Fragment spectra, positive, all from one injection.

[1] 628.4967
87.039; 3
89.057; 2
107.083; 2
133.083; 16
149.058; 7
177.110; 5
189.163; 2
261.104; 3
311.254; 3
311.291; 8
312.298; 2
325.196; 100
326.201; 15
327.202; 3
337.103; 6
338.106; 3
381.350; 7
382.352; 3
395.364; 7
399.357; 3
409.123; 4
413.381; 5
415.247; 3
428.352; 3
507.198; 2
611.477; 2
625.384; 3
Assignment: Tentative composition C32H70NO10+. This spectrum alone may not be enough to confirm it. Elutes at 473 s.

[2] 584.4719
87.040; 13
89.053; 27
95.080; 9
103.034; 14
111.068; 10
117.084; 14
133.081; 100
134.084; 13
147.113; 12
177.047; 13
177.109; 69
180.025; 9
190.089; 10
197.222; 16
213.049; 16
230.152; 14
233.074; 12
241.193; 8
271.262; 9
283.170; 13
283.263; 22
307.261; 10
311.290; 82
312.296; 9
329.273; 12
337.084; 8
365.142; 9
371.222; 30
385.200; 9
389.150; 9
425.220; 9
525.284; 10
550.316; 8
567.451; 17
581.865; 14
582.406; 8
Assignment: Ion C30H66NO9+, likely [M+NH4]+ of C30H62O9; structure open. Much of the strong signal is not assigned to this ion. Elutes at 473 s.

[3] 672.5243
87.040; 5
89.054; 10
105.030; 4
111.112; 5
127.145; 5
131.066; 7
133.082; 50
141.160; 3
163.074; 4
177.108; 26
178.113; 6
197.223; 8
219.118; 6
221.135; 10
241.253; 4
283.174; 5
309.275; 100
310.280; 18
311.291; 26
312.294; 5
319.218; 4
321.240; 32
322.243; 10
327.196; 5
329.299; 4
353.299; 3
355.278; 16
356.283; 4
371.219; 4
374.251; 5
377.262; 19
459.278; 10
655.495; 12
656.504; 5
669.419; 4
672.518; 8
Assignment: Tentative composition C34H74NO11+. A better scan would help confirm this. Much of the strong signal is not assigned to this ion. Elutes at 474 s.

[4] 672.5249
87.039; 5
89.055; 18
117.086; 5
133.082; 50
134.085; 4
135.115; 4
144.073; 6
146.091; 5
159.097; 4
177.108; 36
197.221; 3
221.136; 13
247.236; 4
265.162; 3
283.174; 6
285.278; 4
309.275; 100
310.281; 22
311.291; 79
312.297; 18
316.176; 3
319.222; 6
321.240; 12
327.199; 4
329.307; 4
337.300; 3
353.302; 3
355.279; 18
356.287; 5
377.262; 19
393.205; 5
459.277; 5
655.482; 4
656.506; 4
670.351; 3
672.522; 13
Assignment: Tentative composition C34H74NO11+. A better scan would help confirm this. Much of the strong signal is not assigned to this ion. Elutes at 475 s.

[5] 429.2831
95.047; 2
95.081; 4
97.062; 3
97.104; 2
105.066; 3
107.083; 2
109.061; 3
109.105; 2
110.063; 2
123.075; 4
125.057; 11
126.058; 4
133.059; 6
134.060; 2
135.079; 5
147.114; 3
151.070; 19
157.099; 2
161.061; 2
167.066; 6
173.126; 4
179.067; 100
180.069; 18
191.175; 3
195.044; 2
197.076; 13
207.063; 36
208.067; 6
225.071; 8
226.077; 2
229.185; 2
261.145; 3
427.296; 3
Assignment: Tentative composition C23H41O7+. A better scan would help confirm this. Much of the strong signal is not assigned to this ion. Elutes at 476 s.

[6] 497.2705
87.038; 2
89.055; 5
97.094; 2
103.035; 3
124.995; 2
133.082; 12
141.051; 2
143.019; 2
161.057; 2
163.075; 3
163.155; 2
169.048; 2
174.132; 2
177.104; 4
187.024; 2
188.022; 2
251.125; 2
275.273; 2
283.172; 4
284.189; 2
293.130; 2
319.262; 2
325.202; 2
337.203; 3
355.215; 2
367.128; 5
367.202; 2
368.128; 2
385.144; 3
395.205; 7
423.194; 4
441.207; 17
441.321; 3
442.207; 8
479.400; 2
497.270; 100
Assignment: The ion is C24H42NaO9+. This ion alone may not settle the call. Elutes at 479 s.

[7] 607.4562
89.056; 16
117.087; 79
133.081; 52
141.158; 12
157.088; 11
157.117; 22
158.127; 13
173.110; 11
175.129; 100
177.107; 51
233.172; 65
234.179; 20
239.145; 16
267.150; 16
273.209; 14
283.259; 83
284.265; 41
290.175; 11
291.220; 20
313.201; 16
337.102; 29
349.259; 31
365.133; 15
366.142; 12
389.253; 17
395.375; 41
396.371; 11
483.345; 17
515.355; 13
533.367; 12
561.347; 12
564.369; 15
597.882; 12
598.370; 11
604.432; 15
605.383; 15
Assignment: Tentative composition C36H63O7+. A better scan would help confirm this. Much of the strong signal is not assigned to this ion. Elutes at 491 s.

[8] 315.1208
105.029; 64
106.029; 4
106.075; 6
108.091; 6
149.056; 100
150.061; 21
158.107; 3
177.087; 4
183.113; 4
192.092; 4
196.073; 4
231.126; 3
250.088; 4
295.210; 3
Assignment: The ion is C18H19O5+. A better scan would help confirm this. Much of the strong signal is not assigned to this ion. Elutes at 497 s.

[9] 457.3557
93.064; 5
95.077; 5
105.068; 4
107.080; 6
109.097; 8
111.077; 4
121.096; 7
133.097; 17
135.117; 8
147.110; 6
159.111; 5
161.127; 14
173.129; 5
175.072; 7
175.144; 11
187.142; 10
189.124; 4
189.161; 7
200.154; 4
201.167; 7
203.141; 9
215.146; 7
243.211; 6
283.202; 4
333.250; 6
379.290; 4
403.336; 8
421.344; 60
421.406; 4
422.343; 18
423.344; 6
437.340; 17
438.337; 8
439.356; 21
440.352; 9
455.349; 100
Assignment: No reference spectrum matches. No formula scored well. By mass alone: 135.117 C10H15+, 133.097 C5H13N2O2+, 121.096 C4H13N2O2+. Elutes at 506 s.

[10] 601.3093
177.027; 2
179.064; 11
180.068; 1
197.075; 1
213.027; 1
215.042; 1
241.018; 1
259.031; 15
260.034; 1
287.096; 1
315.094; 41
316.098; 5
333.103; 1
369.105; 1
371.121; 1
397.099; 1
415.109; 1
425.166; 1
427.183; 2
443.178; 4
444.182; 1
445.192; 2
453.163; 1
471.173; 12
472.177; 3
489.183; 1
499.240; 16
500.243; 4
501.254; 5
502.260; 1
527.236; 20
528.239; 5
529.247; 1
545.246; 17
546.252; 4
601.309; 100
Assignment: Ion C28H51NaO10P+, likely [M+Na]+ of C28H51O10P; structure open. (p = 0.85). Elutes at 509 s.
Peak formulas, by exact mass: 601.309 C28H51NaO10P+ precursor; 545.246 C24H43NaO10P+ loss of C4H8; 527.236 C24H41NaO9P+ loss of C4H10O; 499.240 C23H41NaO8P+; 471.173 C20H33NaO9P+; 443.178 C19H33NaO8P+; 427.183 C19H33NaO7P+; 315.094 C12H21NaO6P+

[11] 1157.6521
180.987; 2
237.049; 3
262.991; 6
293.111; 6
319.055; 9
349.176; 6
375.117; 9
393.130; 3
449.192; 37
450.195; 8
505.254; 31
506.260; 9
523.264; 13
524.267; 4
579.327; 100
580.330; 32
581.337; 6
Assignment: Tentative composition C56H103O20P2+. This ion alone may not settle the call. Much of the strong signal is not assigned to this ion. Elutes at 511 s.

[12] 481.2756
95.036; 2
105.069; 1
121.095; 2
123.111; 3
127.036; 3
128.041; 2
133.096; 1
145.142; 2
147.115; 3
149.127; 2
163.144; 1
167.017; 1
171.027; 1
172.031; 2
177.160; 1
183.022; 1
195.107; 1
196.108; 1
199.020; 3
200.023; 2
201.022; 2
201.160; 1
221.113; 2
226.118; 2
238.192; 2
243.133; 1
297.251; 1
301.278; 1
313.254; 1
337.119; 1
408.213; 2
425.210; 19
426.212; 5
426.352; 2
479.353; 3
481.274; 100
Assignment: Tentative composition C24H42NaO8+. This ion alone may not settle the call. Elutes at 511 s.

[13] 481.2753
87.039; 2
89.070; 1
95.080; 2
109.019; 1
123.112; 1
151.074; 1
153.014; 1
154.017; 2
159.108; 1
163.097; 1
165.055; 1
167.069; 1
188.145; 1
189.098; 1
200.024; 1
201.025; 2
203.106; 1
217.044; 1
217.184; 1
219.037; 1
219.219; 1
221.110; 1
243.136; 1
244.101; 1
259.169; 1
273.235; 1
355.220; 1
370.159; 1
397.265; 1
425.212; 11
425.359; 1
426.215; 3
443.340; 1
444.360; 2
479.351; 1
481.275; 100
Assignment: The ion is C24H42NaO8+. This ion alone may not settle the call. Elutes at 512 s.

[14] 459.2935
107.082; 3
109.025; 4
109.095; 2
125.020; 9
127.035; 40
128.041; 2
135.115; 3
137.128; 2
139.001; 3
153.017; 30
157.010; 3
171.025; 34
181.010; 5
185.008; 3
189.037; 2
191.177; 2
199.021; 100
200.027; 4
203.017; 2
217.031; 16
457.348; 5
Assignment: The ion is C24H43O8+. A better scan would help confirm this. Much of the strong signal is not assigned to this ion. Elutes at 512 s.

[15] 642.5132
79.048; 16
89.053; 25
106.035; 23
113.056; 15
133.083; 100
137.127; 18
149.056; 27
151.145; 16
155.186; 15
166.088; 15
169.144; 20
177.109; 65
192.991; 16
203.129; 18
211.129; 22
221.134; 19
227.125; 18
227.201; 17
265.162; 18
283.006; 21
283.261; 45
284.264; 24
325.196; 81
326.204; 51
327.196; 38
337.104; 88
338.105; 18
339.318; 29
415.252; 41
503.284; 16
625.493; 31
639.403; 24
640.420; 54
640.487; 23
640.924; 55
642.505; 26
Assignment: Ion C33H72NO10+, likely [M+NH4]+ of C33H68O10; structure open. Much of the strong signal is not assigned to this ion. Elutes at 519 s.

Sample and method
Sample origin: Homo sapiens
MS platform: maXis
Study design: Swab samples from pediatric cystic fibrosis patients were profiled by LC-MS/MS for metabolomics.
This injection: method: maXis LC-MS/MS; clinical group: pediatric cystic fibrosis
Project: Pediatric CF samples
